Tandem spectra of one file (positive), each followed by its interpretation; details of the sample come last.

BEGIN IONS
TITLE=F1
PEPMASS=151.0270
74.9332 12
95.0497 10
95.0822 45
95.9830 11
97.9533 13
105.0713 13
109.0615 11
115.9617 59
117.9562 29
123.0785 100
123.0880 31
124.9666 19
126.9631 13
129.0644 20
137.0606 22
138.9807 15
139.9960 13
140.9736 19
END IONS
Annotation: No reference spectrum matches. No confident formula. Elutes at 8.2 min.

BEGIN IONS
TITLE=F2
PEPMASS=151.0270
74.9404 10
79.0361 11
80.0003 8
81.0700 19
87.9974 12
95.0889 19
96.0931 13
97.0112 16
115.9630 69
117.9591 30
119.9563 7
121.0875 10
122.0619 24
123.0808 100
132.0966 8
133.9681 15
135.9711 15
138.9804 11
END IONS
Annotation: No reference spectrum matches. No confident formula. Elutes at 8.2 min.

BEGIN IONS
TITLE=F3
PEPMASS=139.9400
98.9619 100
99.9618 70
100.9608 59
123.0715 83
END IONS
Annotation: Reads as inorganic or metal-containing ion. Elutes at 8.2 min.

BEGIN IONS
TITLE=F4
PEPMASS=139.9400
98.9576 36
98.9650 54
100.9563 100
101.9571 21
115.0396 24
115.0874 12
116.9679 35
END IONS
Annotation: Reads as inorganic or metal-containing ion. Elutes at 8.2 min.

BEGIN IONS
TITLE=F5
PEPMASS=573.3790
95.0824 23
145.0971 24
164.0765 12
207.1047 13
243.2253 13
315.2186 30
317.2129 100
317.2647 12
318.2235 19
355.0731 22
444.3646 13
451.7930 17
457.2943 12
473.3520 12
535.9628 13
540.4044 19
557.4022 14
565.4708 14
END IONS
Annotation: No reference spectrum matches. No confident formula. Low-mass fragments fit 145.0971 C6H13N2O2+. Elutes at 8.2 min.

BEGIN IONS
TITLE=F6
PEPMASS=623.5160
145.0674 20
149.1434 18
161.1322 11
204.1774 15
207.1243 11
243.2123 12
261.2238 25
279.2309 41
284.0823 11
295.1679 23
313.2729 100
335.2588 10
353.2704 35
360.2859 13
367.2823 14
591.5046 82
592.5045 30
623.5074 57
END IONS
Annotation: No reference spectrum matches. No confident formula. Low-mass fragments fit 161.1322 C12H17+. Elutes at 8.3 min.

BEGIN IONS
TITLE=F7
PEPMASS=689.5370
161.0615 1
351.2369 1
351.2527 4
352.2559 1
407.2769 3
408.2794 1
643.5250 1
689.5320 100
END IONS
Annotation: Ion formula probably C40H74NaO7+. Elutes at 8.3 min.
Assigned peaks: 689.5320 = precursor | 407.2769 = C22H40NaO5+ | 351.2369 = C17H35O7+

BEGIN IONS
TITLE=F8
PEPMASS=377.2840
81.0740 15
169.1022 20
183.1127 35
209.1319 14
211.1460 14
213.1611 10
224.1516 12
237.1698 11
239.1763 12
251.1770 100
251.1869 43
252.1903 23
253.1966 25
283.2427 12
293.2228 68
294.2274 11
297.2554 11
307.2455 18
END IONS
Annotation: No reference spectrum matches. No confident formula. Low-mass fragments fit 169.1022 C13H13+. Elutes at 8.3 min.

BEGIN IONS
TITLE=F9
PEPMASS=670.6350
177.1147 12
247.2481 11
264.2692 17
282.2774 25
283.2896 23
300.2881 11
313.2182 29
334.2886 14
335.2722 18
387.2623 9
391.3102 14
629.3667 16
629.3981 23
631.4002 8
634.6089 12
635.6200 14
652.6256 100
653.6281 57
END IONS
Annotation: Probably Cer 41:0;O4, C41H83NO5, as [M+H]+. Elutes at 8.3 min.

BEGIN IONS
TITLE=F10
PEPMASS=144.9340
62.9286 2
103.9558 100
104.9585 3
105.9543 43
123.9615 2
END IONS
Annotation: Reads as inorganic or metal-containing ion. Elutes at 8.3 min.

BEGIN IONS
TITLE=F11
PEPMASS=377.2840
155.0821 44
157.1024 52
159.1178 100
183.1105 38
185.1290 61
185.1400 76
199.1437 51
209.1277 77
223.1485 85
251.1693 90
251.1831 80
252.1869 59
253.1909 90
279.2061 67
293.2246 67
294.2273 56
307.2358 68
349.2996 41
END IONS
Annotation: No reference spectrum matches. No confident formula. Low-mass fragments fit 159.1178 C12H15+, 155.0821 C7H11N2O2+. Elutes at 8.3 min.

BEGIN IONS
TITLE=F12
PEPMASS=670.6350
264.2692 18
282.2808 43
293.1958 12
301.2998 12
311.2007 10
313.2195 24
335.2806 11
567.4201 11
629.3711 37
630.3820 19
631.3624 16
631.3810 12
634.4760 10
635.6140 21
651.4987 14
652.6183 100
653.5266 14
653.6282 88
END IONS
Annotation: Ion formula probably C41H84NO5+. Elutes at 8.3 min.

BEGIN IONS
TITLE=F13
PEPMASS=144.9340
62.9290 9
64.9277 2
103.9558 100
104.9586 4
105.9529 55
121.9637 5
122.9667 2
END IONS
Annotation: Reads as inorganic or metal-containing ion. Elutes at 8.3 min.

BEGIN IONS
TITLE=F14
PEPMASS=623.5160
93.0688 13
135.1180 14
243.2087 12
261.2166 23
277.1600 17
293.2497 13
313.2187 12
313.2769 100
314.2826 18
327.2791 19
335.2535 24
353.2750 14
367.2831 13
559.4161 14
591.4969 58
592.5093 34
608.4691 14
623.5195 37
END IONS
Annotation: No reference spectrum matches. No confident formula. Elutes at 8.3 min.

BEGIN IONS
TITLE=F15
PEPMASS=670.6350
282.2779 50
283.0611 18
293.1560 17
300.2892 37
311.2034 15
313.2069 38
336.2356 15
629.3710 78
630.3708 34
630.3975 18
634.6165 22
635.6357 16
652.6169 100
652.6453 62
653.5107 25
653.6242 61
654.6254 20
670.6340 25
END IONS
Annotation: Ion formula probably C41H84NO5+. Elutes at 8.3 min.

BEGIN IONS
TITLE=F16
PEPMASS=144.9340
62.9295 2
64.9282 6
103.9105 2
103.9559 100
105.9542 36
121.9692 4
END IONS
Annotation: Reads as inorganic or metal-containing ion. Elutes at 8.3 min.

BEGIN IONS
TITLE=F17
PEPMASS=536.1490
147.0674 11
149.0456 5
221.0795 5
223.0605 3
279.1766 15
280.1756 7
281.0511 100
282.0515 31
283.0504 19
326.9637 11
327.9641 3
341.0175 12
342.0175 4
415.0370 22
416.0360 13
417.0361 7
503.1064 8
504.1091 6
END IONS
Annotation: Reads as siloxane background ion. Elutes at 8.3 min.

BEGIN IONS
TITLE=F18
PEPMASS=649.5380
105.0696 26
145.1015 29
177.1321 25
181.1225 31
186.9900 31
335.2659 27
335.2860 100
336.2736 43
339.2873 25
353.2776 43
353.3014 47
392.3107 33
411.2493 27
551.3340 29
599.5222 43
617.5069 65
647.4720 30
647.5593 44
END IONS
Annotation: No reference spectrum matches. No confident formula. Low-mass fragments fit 145.1015 C11H13+, 105.0696 C8H9+. Elutes at 8.3 min.

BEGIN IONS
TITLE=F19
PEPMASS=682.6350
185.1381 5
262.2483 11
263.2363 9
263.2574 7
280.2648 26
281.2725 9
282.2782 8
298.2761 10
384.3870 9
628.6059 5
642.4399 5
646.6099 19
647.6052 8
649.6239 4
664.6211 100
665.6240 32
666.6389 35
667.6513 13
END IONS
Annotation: Ion formula probably C42H84NO5+. Elutes at 8.4 min.

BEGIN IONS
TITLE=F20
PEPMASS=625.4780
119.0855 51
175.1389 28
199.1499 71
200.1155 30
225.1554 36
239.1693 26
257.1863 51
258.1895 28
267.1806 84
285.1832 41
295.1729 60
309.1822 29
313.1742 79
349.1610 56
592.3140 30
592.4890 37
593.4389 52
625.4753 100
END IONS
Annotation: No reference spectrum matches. No confident formula. Low-mass fragments fit 119.0855 C9H11+. Elutes at 8.4 min.

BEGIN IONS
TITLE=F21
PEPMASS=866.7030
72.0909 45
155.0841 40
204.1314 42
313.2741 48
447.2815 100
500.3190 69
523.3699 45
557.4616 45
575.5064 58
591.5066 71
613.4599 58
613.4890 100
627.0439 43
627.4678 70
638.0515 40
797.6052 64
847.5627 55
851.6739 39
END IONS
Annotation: Ion formula probably C51H97NO7P+. Elutes at 8.4 min.

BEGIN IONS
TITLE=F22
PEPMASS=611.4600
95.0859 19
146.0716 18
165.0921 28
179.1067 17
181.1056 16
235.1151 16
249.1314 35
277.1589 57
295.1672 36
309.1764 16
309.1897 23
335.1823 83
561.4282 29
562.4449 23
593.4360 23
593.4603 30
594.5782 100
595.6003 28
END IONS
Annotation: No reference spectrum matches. No confident formula. Low-mass fragments fit 165.0921 C10H13O2+, 146.0716 C8H8N3+, 95.0859 C7H11+. Elutes at 8.4 min.

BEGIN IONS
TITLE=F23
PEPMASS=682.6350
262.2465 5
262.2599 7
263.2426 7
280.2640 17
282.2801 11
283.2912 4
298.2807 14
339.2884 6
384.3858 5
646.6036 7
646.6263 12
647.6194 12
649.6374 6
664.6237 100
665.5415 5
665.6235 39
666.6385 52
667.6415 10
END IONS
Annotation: A weak lead: Cer 42:1;O4, C42H83NO5, [M+H]+. Elutes at 8.4 min.

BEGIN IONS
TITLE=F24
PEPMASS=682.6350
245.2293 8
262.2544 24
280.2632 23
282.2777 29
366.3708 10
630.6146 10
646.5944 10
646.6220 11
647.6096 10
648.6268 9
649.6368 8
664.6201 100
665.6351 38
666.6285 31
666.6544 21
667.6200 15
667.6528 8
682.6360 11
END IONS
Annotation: Ion formula probably C42H84NO5+. Elutes at 8.4 min.

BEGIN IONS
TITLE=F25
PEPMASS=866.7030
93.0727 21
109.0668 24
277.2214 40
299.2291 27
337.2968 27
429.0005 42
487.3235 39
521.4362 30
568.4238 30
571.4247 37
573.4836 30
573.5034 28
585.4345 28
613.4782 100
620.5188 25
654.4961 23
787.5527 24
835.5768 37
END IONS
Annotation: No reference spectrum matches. No confident formula. Elutes at 8.4 min.

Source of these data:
Sample origin: Lecanicillium psalliotae
Acquired on: Xevo TQ MS
Run details: medium: coffee; strain: H35
Study: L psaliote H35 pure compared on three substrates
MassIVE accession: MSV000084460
